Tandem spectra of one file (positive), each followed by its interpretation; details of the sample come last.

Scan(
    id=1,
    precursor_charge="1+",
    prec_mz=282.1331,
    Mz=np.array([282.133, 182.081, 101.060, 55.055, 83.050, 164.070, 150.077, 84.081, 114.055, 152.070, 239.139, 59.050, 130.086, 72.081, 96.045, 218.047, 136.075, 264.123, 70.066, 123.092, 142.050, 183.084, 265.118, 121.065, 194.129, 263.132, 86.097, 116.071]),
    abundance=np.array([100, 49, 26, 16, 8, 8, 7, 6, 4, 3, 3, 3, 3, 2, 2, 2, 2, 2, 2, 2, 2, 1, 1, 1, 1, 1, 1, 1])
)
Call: Ion formula probably C14H20NO5+. Elutes at 0.4 min.
Peak formulas, by exact mass: 282.133 C14H20NO5+ (precursor) | 182.081 C9H12NO3+ (loss of C5H8O2) | 164.070 C9H10NO2+ (loss of C5H10O3) | 152.070 C8H10NO2+ (loss of C6H10O3) | 150.077 C5H12NO4+ (loss of C9H8O) | 130.086 C6H12NO2+ (loss of C8H8O3) | 114.055 C5H8NO2+ (loss of C9H12O3) | 101.060 C5H9O2+ (loss of C9H11NO3) | 96.045 C5H6NO+ (loss of C9H14O4) | 84.081 C5H10N+ (loss of C9H10O5) | 83.050 C5H7O+ (loss of C9H13NO4) | 72.081 C4H10N+ | 59.050 C3H7O+ | 55.055 C4H7+

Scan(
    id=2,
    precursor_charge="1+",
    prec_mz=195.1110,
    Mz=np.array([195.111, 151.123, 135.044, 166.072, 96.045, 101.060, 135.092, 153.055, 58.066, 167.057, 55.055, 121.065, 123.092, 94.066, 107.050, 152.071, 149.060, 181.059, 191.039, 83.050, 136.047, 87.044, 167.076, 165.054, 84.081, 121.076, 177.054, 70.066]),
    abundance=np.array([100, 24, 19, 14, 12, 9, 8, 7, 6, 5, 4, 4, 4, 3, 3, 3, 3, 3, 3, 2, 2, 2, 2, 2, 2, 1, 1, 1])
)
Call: Ion C8H16N2NaO2+, likely [M+Na]+ of C8H16N2O2; structure open. Another ion of the same compound would help confirm this. Elutes at 0.5 min.
Peak formulas, by exact mass: 195.111 C8H16N2NaO2+ (precursor) | 135.092 C8H11N2+ (loss of H5NaO2) | 123.092 C7H11N2+ (loss of CH5NaO2) | 121.076 C7H9N2+ (loss of CH7NaO2) | 121.065 C8H9O+ (loss of H7N2NaO) | 107.050 C7H7O+ (loss of CH9N2NaO) | 101.060 C5H9O2+ (loss of C3H7N2Na) | 96.045 C5H6NO+ (loss of C3H10NNaO) | 94.066 C6H8N+ (loss of C2H8NNaO2) | 87.044 C4H7O2+ (loss of C4H9N2Na) | 84.081 C5H10N+ (loss of C3H6NNaO2) | 83.050 C5H7O+ (loss of C3H9N2NaO) | 70.066 C4H8N+ (loss of C4H8NNaO2) | 58.066 C3H8N+ (loss of C5H8NNaO2) | 55.055 C4H7+ (loss of C4H9N2NaO2)

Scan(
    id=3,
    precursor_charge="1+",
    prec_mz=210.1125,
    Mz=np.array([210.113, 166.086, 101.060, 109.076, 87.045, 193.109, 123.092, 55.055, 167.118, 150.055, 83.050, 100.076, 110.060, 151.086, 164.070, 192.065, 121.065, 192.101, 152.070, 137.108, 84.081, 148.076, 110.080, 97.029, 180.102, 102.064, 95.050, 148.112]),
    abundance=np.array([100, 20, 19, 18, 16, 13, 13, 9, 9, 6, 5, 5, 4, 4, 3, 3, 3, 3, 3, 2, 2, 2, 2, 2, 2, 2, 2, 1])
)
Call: Ion C11H16NO3+, likely [M+H]+ of C11H15NO3; structure open. Elutes at 0.4 min.
Peak formulas, by exact mass: 210.113 C11H16NO3+ (precursor) | 180.102 C10H14NO2+ (loss of CH2O) | 166.086 C9H12NO2+ (loss of C2H4O) | 164.070 C9H10NO2+ (loss of C2H6O) | 152.070 C8H10NO2+ (loss of C3H6O) | 150.055 C8H8NO2+ (loss of C3H8O) | 148.112 C10H14N+ (loss of CH2O3) | 148.076 C9H10NO+ (loss of C2H6O2) | 121.065 C8H9O+ (loss of C3H7NO2) | 110.060 C6H8NO+ (loss of C5H8O2) | 101.060 C5H9O2+ (loss of C6H7NO) | 100.076 C5H10NO+ (loss of C6H6O2) | 97.029 C5H5O2+ (loss of C6H11NO) | 95.050 C6H7O+ (loss of C5H9NO2) | 87.045 C4H7O2+ (loss of C7H9NO) | 84.081 C5H10N+ (loss of C6H6O3) | 83.050 C5H7O+ (loss of C6H9NO2) | 55.055 C4H7+ (loss of C7H9NO3)

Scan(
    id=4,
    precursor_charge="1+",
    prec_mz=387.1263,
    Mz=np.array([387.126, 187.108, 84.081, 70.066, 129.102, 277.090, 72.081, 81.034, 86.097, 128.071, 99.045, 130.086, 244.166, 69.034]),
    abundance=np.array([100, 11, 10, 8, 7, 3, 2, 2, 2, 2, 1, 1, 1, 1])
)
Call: Fragments with one fitting formula: 130.086 C6H12NO2+, 129.102 C6H13N2O+, 128.071 C6H10NO2+, 99.045 C5H7O2+, 86.097 C5H12N+, 84.081 C5H10N+, 81.034 C5H5O+, 72.081 C4H10N+, 69.034 C4H5O+. Possible markers: 86.097 (leucine or isoleucine immonium), 84.081 (lysine or pipecolate immonium). Elutes at 0.5 min.

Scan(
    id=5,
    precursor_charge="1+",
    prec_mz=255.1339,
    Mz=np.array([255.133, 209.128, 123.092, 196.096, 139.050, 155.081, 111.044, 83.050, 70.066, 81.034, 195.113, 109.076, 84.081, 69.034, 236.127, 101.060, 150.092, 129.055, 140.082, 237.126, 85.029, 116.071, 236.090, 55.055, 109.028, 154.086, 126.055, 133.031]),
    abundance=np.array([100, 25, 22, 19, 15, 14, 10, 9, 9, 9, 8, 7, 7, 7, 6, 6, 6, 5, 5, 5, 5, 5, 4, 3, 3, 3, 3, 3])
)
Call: Precursor loses CH2O2 to 209.128, C2H4O2 to 195.113, C5H8O4 to 123.092, C6H10O4 to 109.076. Fragments with one fitting formula: 150.092 C9H12NO+, 139.050 C6H7N2O2+, 129.055 C6H9O3+, 123.092 C7H11N2+, 116.071 C5H10NO2+, 111.044 C6H7O2+, 109.076 C6H9N2+, 109.028 C6H5O2+, 101.060 C5H9O2+, 85.029 C4H5O2+, 84.081 C5H10N+, 83.050 C5H7O+, 81.034 C5H5O+, 55.055 C4H7+. Possible markers: 84.081 (lysine or pipecolate immonium). Elutes at 0.5 min.

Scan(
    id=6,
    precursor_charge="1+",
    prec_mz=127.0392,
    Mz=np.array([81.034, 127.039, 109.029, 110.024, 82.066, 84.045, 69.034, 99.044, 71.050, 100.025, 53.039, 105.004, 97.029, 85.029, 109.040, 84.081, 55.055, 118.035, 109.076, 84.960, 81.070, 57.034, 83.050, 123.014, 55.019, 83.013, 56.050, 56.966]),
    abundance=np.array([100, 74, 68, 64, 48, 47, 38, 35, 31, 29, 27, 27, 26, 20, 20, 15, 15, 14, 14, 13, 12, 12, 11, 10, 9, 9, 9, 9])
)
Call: Precursor loses H2O to 109.029, CO to 99.044, CH2O2 to 81.034, C2H2O3 to 53.039. Fragments with one fitting formula: 109.029 C6H5O2+, 99.044 C5H7O2+, 97.029 C5H5O2+, 85.029 C4H5O2+, 83.050 C5H7O+, 83.013 C4H3O2+, 81.034 C5H5O+, 71.050 C4H7O+, 69.034 C4H5O+. Elutes at 0.4 min.

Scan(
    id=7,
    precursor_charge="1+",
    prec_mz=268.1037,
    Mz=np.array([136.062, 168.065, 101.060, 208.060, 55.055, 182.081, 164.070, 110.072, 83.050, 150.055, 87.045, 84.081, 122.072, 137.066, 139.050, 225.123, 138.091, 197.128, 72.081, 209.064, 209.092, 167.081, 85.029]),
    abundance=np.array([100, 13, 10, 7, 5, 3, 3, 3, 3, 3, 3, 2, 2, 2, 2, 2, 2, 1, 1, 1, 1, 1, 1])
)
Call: [M+H]+ of C10H13N5O4, probably Adenosine, Nc1ncnc2c1ncn2C1OC(CO)C(O)C1O. Class: Purine nucleosides. Elutes at 0.4 min.
Chance of each structure for C10H13N5O4 [M+H]+: Adenosine, Nc1ncnc2c1ncn2C1OC(CO)C(O)C1O (0.70) | something else (0.30)
Peak formulas, by exact mass: 168.065 C8H10NO3+ (loss of C2H4N4O) | 136.062 C5H6N5+ protonated adenine | 101.060 C5H9O2+ (loss of C5H5N5O2) | 55.055 C4H7+

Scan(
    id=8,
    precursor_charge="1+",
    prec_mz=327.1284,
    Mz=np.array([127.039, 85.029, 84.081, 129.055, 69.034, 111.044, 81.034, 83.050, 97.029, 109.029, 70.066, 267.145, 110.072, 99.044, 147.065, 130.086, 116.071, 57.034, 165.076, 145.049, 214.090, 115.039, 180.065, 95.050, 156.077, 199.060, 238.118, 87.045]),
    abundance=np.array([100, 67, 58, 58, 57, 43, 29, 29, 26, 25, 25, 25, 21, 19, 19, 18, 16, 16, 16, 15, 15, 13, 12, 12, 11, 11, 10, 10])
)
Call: Precursor loses C6H10O5 to 165.076, C6H12O6 to 147.065. Fragments with one fitting formula: 165.076 C6H13O5+, 156.077 C6H10N3O2+, 130.086 C6H12NO2+, 129.055 C6H9O3+, 127.039 C6H7O3+, 116.071 C5H10NO2+, 115.039 C5H7O3+, 111.044 C6H7O2+, 110.072 C5H8N3+, 109.029 C6H5O2+, 99.044 C5H7O2+, 97.029 C5H5O2+, 95.050 C6H7O+, 87.045 C4H7O2+, 85.029 C4H5O2+, 84.081 C5H10N+, 83.050 C5H7O+, 81.034 C5H5O+, 69.034 C4H5O+. Possible markers: 110.072 (histidine immonium), 84.081 (lysine or pipecolate immonium). Elutes at 0.4 min.

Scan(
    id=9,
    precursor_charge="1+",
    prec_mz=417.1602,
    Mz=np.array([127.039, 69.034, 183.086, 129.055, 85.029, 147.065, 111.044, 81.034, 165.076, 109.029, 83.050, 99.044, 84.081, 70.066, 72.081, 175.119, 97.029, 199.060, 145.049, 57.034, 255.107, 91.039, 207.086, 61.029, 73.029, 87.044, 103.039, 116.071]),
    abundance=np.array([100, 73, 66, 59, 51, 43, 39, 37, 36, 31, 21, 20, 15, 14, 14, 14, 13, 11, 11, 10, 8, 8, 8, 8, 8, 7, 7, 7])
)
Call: Fragments with one fitting formula: 129.055 C6H9O3+, 127.039 C6H7O3+, 116.071 C5H10NO2+, 111.044 C6H7O2+, 109.029 C6H5O2+, 103.039 C4H7O3+, 99.044 C5H7O2+, 97.029 C5H5O2+, 91.039 C3H7O3+, 87.044 C4H7O2+, 85.029 C4H5O2+, 84.081 C5H10N+, 83.050 C5H7O+, 81.034 C5H5O+, 73.029 C3H5O2+, 72.081 C4H10N+, 70.066 C4H8N+, 69.034 C4H5O+. Possible markers: 84.081 (lysine or pipecolate immonium). Elutes at 0.4 min.

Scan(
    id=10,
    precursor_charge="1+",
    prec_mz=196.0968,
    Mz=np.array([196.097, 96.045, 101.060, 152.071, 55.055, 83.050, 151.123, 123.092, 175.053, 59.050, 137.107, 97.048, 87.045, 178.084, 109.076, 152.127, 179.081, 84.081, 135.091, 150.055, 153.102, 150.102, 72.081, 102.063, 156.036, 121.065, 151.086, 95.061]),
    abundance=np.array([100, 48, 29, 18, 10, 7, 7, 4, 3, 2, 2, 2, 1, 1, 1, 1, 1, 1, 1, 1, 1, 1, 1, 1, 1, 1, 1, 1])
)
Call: Ion C10H14NO3+, likely [M+H]+ of C10H13NO3; structure open. Elutes at 0.4 min.
Chance of each structure for C10H13NO3 [M+H]+: 5-(4-oxo-1-pyridinyl)pentanoic acid, O=C(O)CCCCn1ccc(=O)cc1 (0.10) | something else (0.90)
Peak formulas, by exact mass: 196.097 C10H14NO3+ (precursor) | 152.071 C8H10NO2+ (loss of C2H4O) | 101.060 C5H9O2+ (loss of C5H5NO) | 96.045 C5H6NO+ (loss of C5H8O2) | 83.050 C5H7O+ (loss of C5H7NO2) | 59.050 C3H7O+ (loss of C7H7NO2) | 55.055 C4H7+ (loss of C6H7NO3)

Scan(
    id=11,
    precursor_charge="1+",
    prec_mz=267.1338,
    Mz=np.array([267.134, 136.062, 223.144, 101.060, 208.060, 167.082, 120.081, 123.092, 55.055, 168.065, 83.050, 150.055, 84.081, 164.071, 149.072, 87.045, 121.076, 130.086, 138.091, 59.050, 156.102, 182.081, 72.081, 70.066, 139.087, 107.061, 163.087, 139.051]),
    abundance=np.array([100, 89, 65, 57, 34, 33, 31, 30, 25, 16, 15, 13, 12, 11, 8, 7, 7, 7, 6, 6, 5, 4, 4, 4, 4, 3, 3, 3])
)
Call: Ion formula probably C13H19N2O4+. This scan alone may not settle the call. Elutes at 0.4 min.
Peak formulas, by exact mass: 267.134 C13H19N2O4+ (precursor) | 223.144 C12H19N2O2+ (loss of CO2) | 208.060 C10H10NO4+ (loss of C3H9N) | 182.081 C9H12NO3+ (loss of C4H7NO) | 168.065 C8H10NO3+ (loss of C5H9NO) | 167.082 C8H11N2O2+ (loss of C5H8O2) | 164.071 C9H10NO2+ (loss of C4H9NO2) | 156.102 C8H14NO2+ (loss of C5H5NO2) | 150.055 C8H8NO2+ (loss of C5H11NO2) | 149.072 C8H9N2O+ (loss of C5H10O3) | 139.087 C7H11N2O+ (loss of C6H8O3) | 138.091 C8H12NO+ (loss of C5H7NO3) | 130.086 C6H12NO2+ (loss of C7H7NO2) | 123.092 C7H11N2+ (loss of C6H8O4) | 121.076 C7H9N2+ (loss of C6H10O4) | 120.081 C8H10N+ (loss of C5H9NO4) | 101.060 C5H9O2+ (loss of C8H10N2O2) | 87.045 C4H7O2+ (loss of C9H12N2O2) | 84.081 C5H10N+ (loss of C8H9NO4) | 83.050 C5H7O+ (loss of C8H12N2O3) | 72.081 C4H10N+ (loss of C9H9NO4) | 70.066 C4H8N+ (loss of C9H11NO4) | 59.050 C3H7O+ | 55.055 C4H7+

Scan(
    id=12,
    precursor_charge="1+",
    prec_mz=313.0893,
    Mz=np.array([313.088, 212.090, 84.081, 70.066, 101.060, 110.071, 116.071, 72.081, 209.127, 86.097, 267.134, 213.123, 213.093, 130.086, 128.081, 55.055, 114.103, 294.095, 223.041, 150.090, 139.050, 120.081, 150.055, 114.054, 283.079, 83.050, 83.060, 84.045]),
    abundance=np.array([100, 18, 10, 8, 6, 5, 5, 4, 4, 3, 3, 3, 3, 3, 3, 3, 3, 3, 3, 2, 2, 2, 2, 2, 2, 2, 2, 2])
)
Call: Precursor loses CH2O to 283.079. Fragments with one fitting formula: 139.050 C6H7N2O2+, 128.081 C5H10N3O+, 120.081 C8H10N+, 116.071 C5H10NO2+, 114.103 C5H12N3+, 110.071 C5H8N3+, 101.060 C5H9O2+, 86.097 C5H12N+, 84.081 C5H10N+, 84.045 C4H6NO+, 83.060 C4H7N2+, 83.050 C5H7O+, 72.081 C4H10N+, 70.066 C4H8N+, 55.055 C4H7+. Possible markers: 110.071 (histidine immonium), 86.097 (leucine or isoleucine immonium), 84.081 (lysine or pipecolate immonium). Elutes at 0.5 min.

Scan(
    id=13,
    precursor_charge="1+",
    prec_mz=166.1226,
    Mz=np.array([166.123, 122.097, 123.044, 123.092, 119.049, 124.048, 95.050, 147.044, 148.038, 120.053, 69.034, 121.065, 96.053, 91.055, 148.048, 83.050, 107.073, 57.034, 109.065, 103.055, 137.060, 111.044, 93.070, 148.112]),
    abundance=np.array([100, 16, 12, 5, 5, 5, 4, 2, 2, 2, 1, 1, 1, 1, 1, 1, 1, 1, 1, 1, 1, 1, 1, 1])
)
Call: Composition C10H16NO+; not identified further. Elutes at 0.4 min.

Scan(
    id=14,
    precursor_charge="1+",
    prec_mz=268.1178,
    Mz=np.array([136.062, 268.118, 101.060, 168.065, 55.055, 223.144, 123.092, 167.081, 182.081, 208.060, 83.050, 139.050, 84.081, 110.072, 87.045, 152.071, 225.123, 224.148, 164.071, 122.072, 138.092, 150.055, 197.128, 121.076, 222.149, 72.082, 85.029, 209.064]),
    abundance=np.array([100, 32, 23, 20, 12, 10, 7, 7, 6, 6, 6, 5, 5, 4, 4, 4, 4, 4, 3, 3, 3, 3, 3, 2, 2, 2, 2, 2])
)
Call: Ion formula probably C13H18NO5+. The call may need more than this one scan. Elutes at 0.4 min.

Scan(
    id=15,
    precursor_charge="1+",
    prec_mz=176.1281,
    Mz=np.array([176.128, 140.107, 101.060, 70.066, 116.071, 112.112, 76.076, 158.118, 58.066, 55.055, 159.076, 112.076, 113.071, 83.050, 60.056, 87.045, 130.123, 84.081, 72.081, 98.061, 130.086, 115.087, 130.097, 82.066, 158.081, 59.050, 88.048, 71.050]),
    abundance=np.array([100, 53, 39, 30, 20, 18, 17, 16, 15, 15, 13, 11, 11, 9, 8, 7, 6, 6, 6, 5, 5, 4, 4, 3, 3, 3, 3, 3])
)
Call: [M+H]+ of C8H17NO3; best candidate, uncertain: 5-(2-hydroxypropylamino)pentanoic acid, CC(O)CNCCCCC(=O)O. Elutes at 0.4 min.
Chance of each structure for C8H17NO3 [M+H]+: 5-(2-hydroxypropylamino)pentanoic acid, CC(O)CNCCCCC(=O)O (0.61) | 5-(3-hydroxypropylamino)pentanoic acid, O=C(O)CCCCNCCCO (0.09) | something else (0.30)
Peak formulas, by exact mass: 176.128 C8H18NO3+ (precursor) | 158.118 C8H16NO2+ (loss of H2O) | 140.107 C8H14NO+ (loss of 2 H2O) | 130.123 C7H16NO+ (loss of CH2O2) | 130.086 C6H12NO2+ (loss of C2H6O) | 116.071 C5H10NO2+ (loss of C3H8O) | 112.112 C7H14N+ (loss of CH2O2 + H2O) | 112.076 C6H10NO+ (loss of C2H8O2) | 101.060 C5H9O2+ (loss of C3H9NO) | 98.061 C5H8NO+ (loss of C3H10O2) | 87.045 C4H7O2+ (loss of C4H11NO) | 84.081 C5H10N+ (loss of C3H8O3) | 83.050 C5H7O+ (loss of C3H11NO2) | 82.066 C5H8N+ (loss of C3H10O3) | 76.076 C3H10NO+ (loss of C5H8O2) | 72.081 C4H10N+ (loss of C4H8O3) | 71.050 C4H7O+ (loss of C4H11NO2) | 70.066 C4H8N+ (loss of C4H10O3) | 59.050 C3H7O+ (loss of C5H11NO2) | 58.066 C3H8N+ (loss of C5H10O3) | 55.055 C4H7+ (loss of C4H11NO3)

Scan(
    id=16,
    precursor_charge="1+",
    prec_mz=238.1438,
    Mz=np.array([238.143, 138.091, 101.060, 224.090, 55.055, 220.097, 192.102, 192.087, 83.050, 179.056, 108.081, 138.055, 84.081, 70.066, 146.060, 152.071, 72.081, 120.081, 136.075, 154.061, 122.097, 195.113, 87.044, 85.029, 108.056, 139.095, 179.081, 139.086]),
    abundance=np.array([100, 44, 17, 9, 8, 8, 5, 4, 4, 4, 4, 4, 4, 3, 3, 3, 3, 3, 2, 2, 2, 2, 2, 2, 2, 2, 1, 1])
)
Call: Composition C13H20NO3+; not identified further. This scan alone may not settle the call. Elutes at 0.4 min.
Chance of each structure for C13H19NO3 [M+H]+: 7-Angelylretronecine, CC=C(C)C(=O)OC1CCN2CC=C(CO)C12 (0.34) | CC=C(C)C(=O)OCC1=CCN2CCC(O)C12 (0.07) | CC=C(C)C(=O)OCC1=CCN2CC(O)CC12 (0.05) | CC=C(C)C(=O)OC1CC2C(CO)=CCN2C1 (0.04) | something else (0.50)
Peak formulas, by exact mass: 238.143 C13H20NO3+ (precursor) | 192.102 C11H14NO2+ (loss of C2H6O) | 152.071 C8H10NO2+ (loss of C5H10O) | 138.091 C8H12NO+ (loss of C5H8O2) | 138.055 C7H8NO2+ (loss of C6H12O) | 136.075 C8H10NO+ (loss of C5H10O2) | 122.097 C8H12N+ (loss of C5H8O3) | 120.081 C8H10N+ (loss of C5H10O3) | 108.081 C7H10N+ (loss of C6H10O3) | 101.060 C5H9O2+ (loss of C8H11NO) | 87.044 C4H7O2+ (loss of C9H13NO) | 85.029 C4H5O2+ (loss of C9H15NO) | 84.081 C5H10N+ (loss of C8H10O3) | 83.050 C5H7O+ (loss of C8H13NO2) | 72.081 C4H10N+ (loss of C9H10O3) | 70.066 C4H8N+ (loss of C9H12O3) | 55.055 C4H7+ (loss of C9H13NO3)

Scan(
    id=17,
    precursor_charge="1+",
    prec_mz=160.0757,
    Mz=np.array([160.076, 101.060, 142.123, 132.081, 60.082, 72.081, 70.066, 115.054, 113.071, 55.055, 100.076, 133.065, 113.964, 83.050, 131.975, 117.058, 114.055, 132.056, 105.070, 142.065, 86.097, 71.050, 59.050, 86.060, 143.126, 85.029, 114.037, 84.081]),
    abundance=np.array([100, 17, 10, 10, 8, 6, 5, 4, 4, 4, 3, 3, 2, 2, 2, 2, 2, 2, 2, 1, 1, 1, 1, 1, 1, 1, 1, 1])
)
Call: Ion C10H10NO+, likely [M+H]+ of C10H9NO; structure open. Elutes at 0.5 min.

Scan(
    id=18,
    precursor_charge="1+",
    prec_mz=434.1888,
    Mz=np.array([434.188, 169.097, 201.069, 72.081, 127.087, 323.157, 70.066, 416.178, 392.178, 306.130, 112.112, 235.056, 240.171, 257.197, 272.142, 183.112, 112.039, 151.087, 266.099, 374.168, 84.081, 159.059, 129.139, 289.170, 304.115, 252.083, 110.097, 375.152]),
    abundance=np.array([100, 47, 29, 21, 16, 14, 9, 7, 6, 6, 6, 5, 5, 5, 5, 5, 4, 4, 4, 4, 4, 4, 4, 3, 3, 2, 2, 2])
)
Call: Ion C17H32N5O4S2+, likely [M+H]+ of C17H31N5O4S2; structure open. Class: Carboxylic acids and derivatives. Elutes at 0.4 min.
Peak formulas, by exact mass: 434.188 C17H32N5O4S2+ (precursor) | 416.178 C17H30N5O3S2+ (loss of H2O) | 392.178 C15H30N5O3S2+ (loss of C2H2O) | 375.152 C15H27N4O3S2+ (loss of C2H5NO) | 374.168 C15H28N5O2S2+ (loss of C2H4O2) | 323.157 C12H27N4O2S2+ (loss of C5H5NO2) | 304.115 C12H22N3O2S2+ (loss of C5H10N2O2) | 289.170 C12H25N4O2S+ (loss of C5H7NO2S) | 272.142 C12H22N3O2S+ (loss of C5H10N2O2S) | 266.099 C9H20N3O2S2+ (loss of C8H12N2O2) | 257.197 C12H25N4O2+ (loss of C5H7NO2S2) | 252.083 C8H18N3O2S2+ (loss of C9H14N2O2) | 240.171 C12H22N3O2+ (loss of C5H10N2O2S2) | 201.069 C8H13N2O2S+ | 183.112 C9H15N2O2+ | 169.097 C8H13N2O2+ | 159.059 C6H11N2OS+ | 151.087 C8H11N2O+ | 129.139 C7H17N2+ | 127.087 C6H11N2O+ | 112.112 C7H14N+ | 112.039 C5H6NO2+ | 110.097 C7H12N+ | 84.081 C5H10N+ | 72.081 C4H10N+ | 70.066 C4H8N+

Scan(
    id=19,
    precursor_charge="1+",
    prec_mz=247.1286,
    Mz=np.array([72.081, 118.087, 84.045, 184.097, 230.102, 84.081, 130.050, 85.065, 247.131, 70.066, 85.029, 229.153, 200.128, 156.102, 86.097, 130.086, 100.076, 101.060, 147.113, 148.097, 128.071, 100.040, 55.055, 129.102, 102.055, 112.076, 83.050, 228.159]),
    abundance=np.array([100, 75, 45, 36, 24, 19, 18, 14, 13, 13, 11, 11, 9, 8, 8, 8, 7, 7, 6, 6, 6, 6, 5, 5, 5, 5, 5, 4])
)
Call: [M+H]+ of C10H18N2O5; best candidate, uncertain: gamma-glutamylvaline, CC(C)C(NC(=O)CCC(N)C(=O)O)C(=O)O. Class: Carboxylic acids and derivatives. Elutes at 0.5 min.
Chance of each structure for C10H18N2O5 [M+H]+: gamma-glutamylvaline, CC(C)C(NC(=O)CCC(N)C(=O)O)C(=O)O (0.67) | 2-amino-5-[[(1S)-1-carboxybutyl]amino]-5-oxopentanoic acid, CCCC(NC(=O)CCC(N)C(=O)O)C(=O)O (0.04) | something else (0.29)
Peak formulas, by exact mass: 247.131 C10H19N2O5+ (precursor) | 230.102 C10H16NO5+ (loss of NH3) | 184.097 C9H14NO3+ (loss of CH5NO2) | 156.102 C8H14NO2+ (loss of C2H5NO3) | 148.097 C6H14NO3+ (loss of C4H5NO2) | 147.113 C6H15N2O2+ (loss of C4H4O3) | 130.086 C6H12NO2+ (loss of C4H7NO3) | 130.050 C5H8NO3+ (loss of C5H11NO2) | 129.102 C6H13N2O+ (loss of C4H6O4) | 128.071 C6H10NO2+ (loss of C4H9NO3) | 118.087 C5H12NO2+ (loss of C5H7NO3) | 112.076 C6H10NO+ (loss of C4H9NO4) | 102.055 C4H8NO2+ (loss of C6H11NO3) | 101.060 C5H9O2+ (loss of C5H10N2O3) | 100.076 C5H10NO+ (loss of C5H9NO4) | 100.040 C4H6NO2+ (loss of C6H13NO3) | 86.097 C5H12N+ (loss of C5H7NO5) | 85.065 C5H9O+ (loss of C5H10N2O4) | 85.029 C4H5O2+ (loss of C6H14N2O3) | 84.081 C5H10N+ (loss of C5H9NO5) | 84.045 C4H6NO+ (loss of C6H13NO4) | 83.050 C5H7O+ (loss of C5H12N2O4) | 72.081 C4H10N+ (loss of C6H9NO5) | 70.066 C4H8N+ (loss of C6H11NO5) | 55.055 C4H7+ (loss of C6H12N2O5)

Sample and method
Sample origin: Rattus norvegicus
MS platform: Q Exactive
Study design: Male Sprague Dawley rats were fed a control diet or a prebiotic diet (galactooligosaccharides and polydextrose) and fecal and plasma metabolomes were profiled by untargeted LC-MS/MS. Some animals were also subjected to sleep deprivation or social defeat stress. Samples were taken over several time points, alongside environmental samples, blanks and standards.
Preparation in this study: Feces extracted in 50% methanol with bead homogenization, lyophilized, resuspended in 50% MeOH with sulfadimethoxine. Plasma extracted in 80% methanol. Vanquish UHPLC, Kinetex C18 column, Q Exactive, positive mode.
Material: feces
Method: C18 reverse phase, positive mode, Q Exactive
Strain: Sprague Dawley
Extract: methanol-water methanol-water (1:1)
Treatment: prebiotic diet (GOS and polydextrose)
Latitude and longitude as deposited: 42.06 N, 87.67 W
Time: time point 2
Dataset: ONR Primary - Stool and Plasma
Repository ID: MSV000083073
